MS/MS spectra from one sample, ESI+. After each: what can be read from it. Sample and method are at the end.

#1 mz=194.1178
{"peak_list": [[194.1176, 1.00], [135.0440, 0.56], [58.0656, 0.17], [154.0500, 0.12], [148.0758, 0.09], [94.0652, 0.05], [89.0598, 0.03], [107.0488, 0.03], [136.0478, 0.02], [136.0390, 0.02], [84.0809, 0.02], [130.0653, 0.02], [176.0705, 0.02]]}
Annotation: Losses from the precursor: C2H6O to 148.0758, C3H9N to 135.0440. [M]+ of C11H16NO2; best candidate, uncertain: (4-carboxyphenyl)methyl-trimethylazanium, C[N+](C)(C)Cc1ccc(C(=O)O)cc1. Elutes at 2.9 min.
Chance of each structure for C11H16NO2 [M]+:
- (4-carboxyphenyl)methyl-trimethylazanium, C[N+](C)(C)Cc1ccc(C(=O)O)cc1, p=0.54
- (3-carboxyphenyl)methyl-trimethylazanium, C[N+](C)(C)Cc1cccc(C(=O)O)c1, p=0.06
- not listed, p=0.40

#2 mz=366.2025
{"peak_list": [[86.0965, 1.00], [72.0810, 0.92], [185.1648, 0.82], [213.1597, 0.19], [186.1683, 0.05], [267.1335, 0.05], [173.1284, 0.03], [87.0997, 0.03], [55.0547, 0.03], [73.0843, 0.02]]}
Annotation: Tentative composition C18H28N3O5+. Elutes at 3.0 min.

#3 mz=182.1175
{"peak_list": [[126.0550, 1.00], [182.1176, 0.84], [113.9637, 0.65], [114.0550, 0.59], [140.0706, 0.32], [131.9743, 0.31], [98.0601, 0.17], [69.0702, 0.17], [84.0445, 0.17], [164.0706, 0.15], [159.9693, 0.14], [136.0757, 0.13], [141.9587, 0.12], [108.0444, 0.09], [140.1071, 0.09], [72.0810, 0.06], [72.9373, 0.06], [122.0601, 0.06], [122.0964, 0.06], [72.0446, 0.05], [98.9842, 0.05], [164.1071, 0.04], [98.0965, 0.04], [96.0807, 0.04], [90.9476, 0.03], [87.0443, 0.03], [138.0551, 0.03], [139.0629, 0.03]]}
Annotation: Losses from the precursor: C3H6 to 140.0706, C2H6O to 136.0757, C4H8 to 126.0550, C5H8 to 114.0550. Main product ions: 140.0706 C7H10NO2+, 126.0550 C6H8NO2+, 114.0550 C5H8NO2+, 98.0601 C5H8NO+. Ion C10H16NO2+, likely [M+H]+ of C10H15NO2; structure open. Elutes at 3.1 min.

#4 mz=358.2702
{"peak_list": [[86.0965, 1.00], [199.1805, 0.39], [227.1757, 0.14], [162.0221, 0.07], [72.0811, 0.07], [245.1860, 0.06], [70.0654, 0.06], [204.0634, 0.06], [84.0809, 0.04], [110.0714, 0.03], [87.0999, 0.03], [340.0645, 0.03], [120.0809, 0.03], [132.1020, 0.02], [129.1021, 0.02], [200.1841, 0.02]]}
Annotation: Fragment formulas: 199.1805 C11H23N2O+, 86.0965 C5H12N+. Ion C18H36N3O4+, likely [M+H]+ of C18H35N3O4; structure open. Elutes at 3.1 min.
Chance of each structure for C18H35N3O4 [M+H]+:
- Leu-leu-leu, CC(C)CC(N)C(=O)NC(CC(C)C)C(=O)NC(CC(C)C)C(=O)O, p=0.15
- Ile-Ile-Ile, CCC(C)C(N)C(=O)NC(C(=O)NC(C(=O)O)C(C)CC)C(C)CC, p=0.04
- not listed, p=0.81

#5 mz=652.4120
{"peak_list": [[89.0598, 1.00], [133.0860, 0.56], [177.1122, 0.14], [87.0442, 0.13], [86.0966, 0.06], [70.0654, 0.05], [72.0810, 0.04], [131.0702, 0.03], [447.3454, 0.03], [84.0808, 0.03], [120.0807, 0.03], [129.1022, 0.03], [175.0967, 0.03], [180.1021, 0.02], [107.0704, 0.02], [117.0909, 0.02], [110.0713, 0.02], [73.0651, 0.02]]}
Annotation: Fragments: 133.0860 C6H13O3+, 89.0598 C4H9O2+. Tentative composition C28H62NO15+. Elutes at 3.1 min.

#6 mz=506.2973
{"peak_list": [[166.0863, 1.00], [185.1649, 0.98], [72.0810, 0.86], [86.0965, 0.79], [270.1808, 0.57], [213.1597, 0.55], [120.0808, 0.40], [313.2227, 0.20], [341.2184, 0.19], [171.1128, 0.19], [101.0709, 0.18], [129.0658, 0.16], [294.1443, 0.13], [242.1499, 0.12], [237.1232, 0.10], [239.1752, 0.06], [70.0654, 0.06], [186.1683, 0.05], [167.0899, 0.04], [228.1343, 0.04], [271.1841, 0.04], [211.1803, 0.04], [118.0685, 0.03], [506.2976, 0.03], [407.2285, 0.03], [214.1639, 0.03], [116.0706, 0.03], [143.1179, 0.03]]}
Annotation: Ion C25H40N5O6+, likely [M+H]+ of C25H39N5O6; structure open. Elutes at 3.1 min.

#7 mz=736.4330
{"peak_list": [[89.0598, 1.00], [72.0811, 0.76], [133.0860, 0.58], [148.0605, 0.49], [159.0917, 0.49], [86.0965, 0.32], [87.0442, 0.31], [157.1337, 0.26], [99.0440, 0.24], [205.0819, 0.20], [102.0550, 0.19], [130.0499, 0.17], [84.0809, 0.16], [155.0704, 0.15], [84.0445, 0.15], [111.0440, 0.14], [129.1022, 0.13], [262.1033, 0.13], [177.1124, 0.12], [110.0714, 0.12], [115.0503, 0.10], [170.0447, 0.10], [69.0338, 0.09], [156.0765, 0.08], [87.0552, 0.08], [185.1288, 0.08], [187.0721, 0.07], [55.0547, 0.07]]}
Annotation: Tentative composition C32H66NO17+. This scan alone may not settle the call. Elutes at 3.2 min.

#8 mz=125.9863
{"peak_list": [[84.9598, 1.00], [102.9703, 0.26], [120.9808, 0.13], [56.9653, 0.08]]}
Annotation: Reads as calcium adduct ion (CaC3H4NO2+). Elutes at 2.9 min.

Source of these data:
Source: Homo sapiens
Mass spectrometer: Q Exactive
Preparation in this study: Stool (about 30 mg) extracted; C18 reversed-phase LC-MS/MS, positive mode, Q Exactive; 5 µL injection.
Clinical group: inflammatory bowel disease
Method: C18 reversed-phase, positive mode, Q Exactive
Material: feces
Data set: SEED - Hyperbaric
Keywords: stool
Accession: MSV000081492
